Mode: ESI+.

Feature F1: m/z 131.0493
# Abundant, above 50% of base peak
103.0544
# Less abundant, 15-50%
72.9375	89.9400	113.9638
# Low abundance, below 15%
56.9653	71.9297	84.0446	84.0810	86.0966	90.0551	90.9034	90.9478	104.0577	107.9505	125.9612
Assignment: The ion is C9H7O+. Much of the strong signal is not assigned to this ion. Observed at 0.5 min.

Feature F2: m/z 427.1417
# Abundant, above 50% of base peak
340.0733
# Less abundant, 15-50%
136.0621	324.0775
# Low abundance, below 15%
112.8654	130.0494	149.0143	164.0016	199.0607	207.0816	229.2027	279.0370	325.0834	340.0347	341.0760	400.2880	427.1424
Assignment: Tentative composition C16H23N6O6S+. A better scan would help confirm this. Observed at 0.6 min.
Peaks: 427.1424 = C16H23N6O6S+ precursor | 340.0347 = C11H10N5O6S+ | 324.0775 = C12H14N5O4S+ | 164.0016 = C4H6NO4S+ | 136.0621 = C5H6N5+
Candidates for C16H22N6O6S [M+H]+, with the chance of each: CC(=O)NC(CCSCC1OC(n2cnc3c(N)ncnc32)C(O)C1O)C(=O)O (in silico): 11% | not listed: 89%

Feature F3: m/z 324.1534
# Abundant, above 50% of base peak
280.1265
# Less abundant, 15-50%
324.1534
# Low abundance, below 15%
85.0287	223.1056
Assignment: Ion C13H23N3NaO5+, likely [M+Na]+ of C13H23N3O5; structure open. Observed at 0.6 min.
Peaks: 324.1534 = C13H23N3NaO5+ precursor | 280.1265 = C11H19N3NaO4+ | 223.1056 = C9H16N2NaO3+

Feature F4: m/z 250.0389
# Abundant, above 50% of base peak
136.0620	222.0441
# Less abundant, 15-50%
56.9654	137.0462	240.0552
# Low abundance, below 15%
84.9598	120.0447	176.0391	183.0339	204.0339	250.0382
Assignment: Mass differences fit CO to 222.0441. Fragments with one fitting formula: 136.0620 C5H6N5+. Possible markers: 136.0620 (protonated adenine). Observed at 0.5 min.

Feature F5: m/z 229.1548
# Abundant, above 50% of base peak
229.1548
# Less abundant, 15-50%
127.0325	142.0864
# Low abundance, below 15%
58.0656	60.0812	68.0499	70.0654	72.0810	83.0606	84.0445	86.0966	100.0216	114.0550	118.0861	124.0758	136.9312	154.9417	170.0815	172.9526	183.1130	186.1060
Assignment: The ion is C11H21N2O3+. A better scan would help confirm this. Observed at 0.4 min.
Peaks: 229.1548 = C11H21N2O3+ precursor | 183.1130 = C9H15N2O2+ | 170.0815 = C8H12NO3+ | 142.0864 = C7H12NO2+ | 124.0758 = C7H10NO+ | 118.0861 = C5H12NO2+ | 114.0550 = C5H8NO2+ | 86.0966 = C5H12N+ | 84.0445 = C4H6NO+ | 72.0810 = C4H10N+ | 70.0654 = C4H8N+ | 60.0812 = C3H10N+ | 58.0656 = C3H8N+
Candidates for C11H20N2O3 [M]+, with the chance of each: Tmap, CC(C(=O)N1CCCC1C(=O)[O-])[N+](C)(C)C: 25% | not listed: 75%

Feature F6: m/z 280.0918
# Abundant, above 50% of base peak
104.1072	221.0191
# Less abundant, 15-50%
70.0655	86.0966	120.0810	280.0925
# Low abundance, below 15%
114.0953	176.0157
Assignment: [M+Na]+ of C8H20NO6P, probably Glycero-3-phosphocholine, C[N+](C)(C)CCOP(=O)([O-])OCC(O)CO. Likely class: Glycerophospholipids. Observed at 0.5 min.
Peaks: 280.0925 = C8H20NNaO6P+ precursor | 221.0191 = C5H11NaO6P+ from *CCOP(=O)([O-])OCC(O)CO | 120.0810 = C8H10N+ | 104.1072 = C5H14NO+ choline | 86.0966 = C5H12N+ | 70.0655 = C4H8N+
Candidates for C8H20NO6P [M+Na]+, with the chance of each: Glycero-3-phosphocholine, C[N+](C)(C)CCOP(=O)([O-])OCC(O)CO: 86% | beta-glycerylphosphocholine, C[N+](C)(C)CCOP(=O)([O-])OC(CO)CO: 4% | not listed: 10%

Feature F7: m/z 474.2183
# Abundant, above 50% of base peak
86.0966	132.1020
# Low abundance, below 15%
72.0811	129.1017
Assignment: Candidate ion formulas, none certain: C31H28N3O2+ 0.23. Fragments with one fitting formula: 132.1020 C6H14NO2+, 86.0966 C5H12N+, 72.0811 C4H10N+. Possible markers: 86.0966 (leucine or isoleucine immonium). Observed at 0.4 min.

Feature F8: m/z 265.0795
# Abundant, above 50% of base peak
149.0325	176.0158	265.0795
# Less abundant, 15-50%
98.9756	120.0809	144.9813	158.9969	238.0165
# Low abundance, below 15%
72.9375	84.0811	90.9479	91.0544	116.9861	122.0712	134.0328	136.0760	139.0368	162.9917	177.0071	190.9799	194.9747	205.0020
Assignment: [M+Na]+ of C10H14N2O5, probably Thymidine, Cc1cn(C2CC(O)C(CO)O2)c(=O)[nH]c1=O. Observed at 0.5 min.

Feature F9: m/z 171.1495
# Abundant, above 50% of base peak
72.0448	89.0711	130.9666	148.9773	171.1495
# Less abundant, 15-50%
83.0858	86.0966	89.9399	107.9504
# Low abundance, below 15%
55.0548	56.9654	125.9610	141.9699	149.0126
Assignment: [M+H]+ of C9H18N2O; best candidate, uncertain: 3-Cyclohexyl-1,1-dimethylurea, CN(C)C(=O)NC1CCCCC1. Observed at 0.6 min.
Peaks: 171.1495 = C9H19N2O+ precursor | 89.0711 = C3H9N2O+ | 86.0966 = C5H12N+ | 83.0858 = C6H11+ | 72.0448 = C3H6NO+
Candidates for C9H18N2O [M+H]+, with the chance of each: 3-Cyclohexyl-1,1-dimethylurea, CN(C)C(=O)NC1CCCCC1: 59% | not listed: 41%

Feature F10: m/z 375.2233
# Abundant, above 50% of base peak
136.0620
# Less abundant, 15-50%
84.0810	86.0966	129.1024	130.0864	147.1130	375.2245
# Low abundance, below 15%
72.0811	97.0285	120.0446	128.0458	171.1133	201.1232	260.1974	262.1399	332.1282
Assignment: Ion C16H31N4O6+, likely [M+H]+ of C16H30N4O6; structure open. Likely class: Polypeptides. A better scan would help confirm this. Observed at 0.4 min.
Peaks: 375.2245 = C16H31N4O6+ precursor | 262.1399 = C10H20N3O5+ | 260.1974 = C12H26N3O3+ | 201.1232 = C9H17N2O3+ | 171.1133 = C8H15N2O2+ | 147.1130 = C6H15N2O2+ | 130.0864 = C6H12NO2+ | 129.1024 = C6H13N2O+ | 128.0458 = C4H6N3O2+ | 120.0446 = C7H6NO+ | 97.0285 = C5H5O2+ | 86.0966 = C5H12N+ | 84.0810 = C5H10N+ | 72.0811 = C4H10N+
Candidates for C16H30N4O6 [M+H]+, with the chance of each: aspartylleucyllysine, CC(C)CC(NC(=O)C(N)CC(=O)O)C(=O)NC(CCCCN)C(=O)O: 22% | aspartylisoleucyllysine, CCC(C)C(NC(=O)C(N)CC(=O)O)C(=O)NC(CCCCN)C(=O)O: 5% | leucylaspartyllysine, CC(C)CC(N)C(=O)NC(CC(=O)O)C(=O)NC(CCCCN)C(=O)O: 3% | not listed: 70%

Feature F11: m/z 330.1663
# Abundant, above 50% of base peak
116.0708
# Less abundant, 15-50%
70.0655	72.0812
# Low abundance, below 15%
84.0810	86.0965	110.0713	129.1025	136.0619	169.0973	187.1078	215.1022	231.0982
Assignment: Likely Val-Asp-Pro, CC(C)C(N)C(=O)NC(CC(=O)O)C(=O)N1CCCC1C(=O)O or a close isomer (C14H23N3O6, [M+H]+). Likely class: Carboxylic acids and derivatives. Observed at 0.5 min.
Peaks: 231.0982 = C9H15N2O5+ | 215.1022 = C9H15N2O4+ | 187.1078 = C8H15N2O3+ | 169.0973 = C8H13N2O2+ | 116.0708 = C5H10NO2+ | 110.0713 = C5H8N3+ | 86.0965 = C5H12N+ | 84.0810 = C5H10N+ | 72.0812 = C4H10N+ | 70.0655 = C4H8N+
Candidates for C14H23N3O6 [M+H]+, with the chance of each: Val-Asp-Pro, CC(C)C(N)C(=O)NC(CC(=O)O)C(=O)N1CCCC1C(=O)O: 77% | not listed: 23%

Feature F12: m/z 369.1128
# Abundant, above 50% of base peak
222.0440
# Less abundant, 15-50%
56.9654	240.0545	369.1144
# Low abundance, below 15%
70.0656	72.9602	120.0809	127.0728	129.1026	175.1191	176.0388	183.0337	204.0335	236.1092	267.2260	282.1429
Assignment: Fragments with one fitting formula: 129.1026 C6H13N2O+, 120.0809 C8H10N+. Observed at 0.5 min.

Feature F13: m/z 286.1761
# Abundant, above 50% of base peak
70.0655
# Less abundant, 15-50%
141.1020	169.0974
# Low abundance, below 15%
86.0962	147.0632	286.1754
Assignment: [M+H]+ of C13H23N3O4; a weak lead is Ala-Pro-Val, CC(N)C(=O)N1CCCC1C(=O)NC(C(=O)O)C(C)C or something close to it. Observed at 0.6 min.
Peaks: 286.1754 = C13H24N3O4+ precursor | 169.0974 = C8H13N2O2+ | 141.1020 = C7H13N2O+ | 70.0655 = C4H8N+
Candidates for C13H23N3O4 [M+H]+, with the chance of each: Ala-Pro-Val, CC(N)C(=O)N1CCCC1C(=O)NC(C(=O)O)C(C)C: 63% | not listed: 37%

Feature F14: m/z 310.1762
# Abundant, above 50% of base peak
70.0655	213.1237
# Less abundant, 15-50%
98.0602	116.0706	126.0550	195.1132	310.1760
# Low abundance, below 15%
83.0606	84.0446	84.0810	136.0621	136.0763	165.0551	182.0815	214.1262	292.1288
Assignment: Likely Pro-Pro-Pro, O=C(O)C1CCCN1C(=O)C1CCCN1C(=O)C1CCCN1 or a close isomer (C15H23N3O4, [M+H]+). Likely class: Polypeptides. Observed at 0.4 min.
Peaks: 310.1760 = C15H24N3O4+ precursor | 213.1237 = C10H17N2O3+ | 195.1132 = C10H15N2O2+ | 182.0815 = C9H12NO3+ | 136.0763 = C8H10NO+ | 126.0550 = C6H8NO2+ | 116.0706 = C5H10NO2+ | 98.0602 = C5H8NO+ | 84.0810 = C5H10N+ | 84.0446 = C4H6NO+ | 83.0606 = C4H7N2+ | 70.0655 = C4H8N+
Candidates for C15H23N3O4 [M+H]+, with the chance of each: Pro-Pro-Pro, O=C(O)C1CCCN1C(=O)C1CCCN1C(=O)C1CCCN1: 77% | not listed: 23%

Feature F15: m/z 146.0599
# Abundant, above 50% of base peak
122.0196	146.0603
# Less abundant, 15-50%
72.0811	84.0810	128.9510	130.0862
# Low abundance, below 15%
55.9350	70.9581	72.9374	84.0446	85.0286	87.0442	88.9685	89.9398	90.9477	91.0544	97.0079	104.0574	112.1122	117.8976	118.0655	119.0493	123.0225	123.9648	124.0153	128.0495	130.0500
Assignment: Tentative composition C9H8NO+. Possibly formed in the source. Much of the strong signal is not assigned to this ion. Observed at 0.5 min.

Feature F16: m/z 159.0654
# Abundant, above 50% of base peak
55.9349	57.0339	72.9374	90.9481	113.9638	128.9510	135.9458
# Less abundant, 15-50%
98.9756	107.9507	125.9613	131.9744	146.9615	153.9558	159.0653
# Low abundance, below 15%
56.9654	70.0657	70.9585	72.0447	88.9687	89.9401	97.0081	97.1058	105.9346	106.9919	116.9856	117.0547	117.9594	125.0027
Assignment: Tentative composition C7H11O4+. A better scan would help confirm this. Much of the strong signal is not assigned to this ion. Observed at 0.6 min.

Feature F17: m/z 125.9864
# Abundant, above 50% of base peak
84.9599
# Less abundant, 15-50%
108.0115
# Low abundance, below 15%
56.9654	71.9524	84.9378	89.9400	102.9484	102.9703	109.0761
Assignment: Likely inorganic or metal-containing ion. Observed at 0.6 min.

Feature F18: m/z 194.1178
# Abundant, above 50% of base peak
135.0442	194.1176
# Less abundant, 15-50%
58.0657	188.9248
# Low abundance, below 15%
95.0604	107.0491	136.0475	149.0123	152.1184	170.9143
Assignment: [M]+ of C11H16NO2; a weak lead is (4-carboxyphenyl)methyl-trimethylazanium, C[N+](C)(C)Cc1ccc(C(=O)O)cc1 or something close to it. Observed at 0.6 min.
Peaks: 194.1176 = C11H16NO2+ precursor | 135.0442 = C8H7O2+ | 58.0657 = C3H8N+
Candidates for C11H16NO2 [M]+, with the chance of each: (4-carboxyphenyl)methyl-trimethylazanium, C[N+](C)(C)Cc1ccc(C(=O)O)cc1: 39% | (3-carboxyphenyl)methyl-trimethylazanium, C[N+](C)(C)Cc1cccc(C(=O)O)c1: 3% | not listed: 58%

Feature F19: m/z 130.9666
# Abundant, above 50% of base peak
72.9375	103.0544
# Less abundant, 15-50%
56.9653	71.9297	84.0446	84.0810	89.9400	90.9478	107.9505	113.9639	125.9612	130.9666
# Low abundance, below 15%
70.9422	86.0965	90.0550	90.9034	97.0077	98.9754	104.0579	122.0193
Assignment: Likely inorganic or metal-containing ion. Observed at 0.6 min.

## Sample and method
Sample origin: Mus musculus
Acquired on: Q Exactive
Preparation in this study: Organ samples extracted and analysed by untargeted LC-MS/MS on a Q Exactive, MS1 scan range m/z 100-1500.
Material: lung
Sex: female
Dataset: ABX 3D Mouse Plates 22-28
Tags: 3DMouse
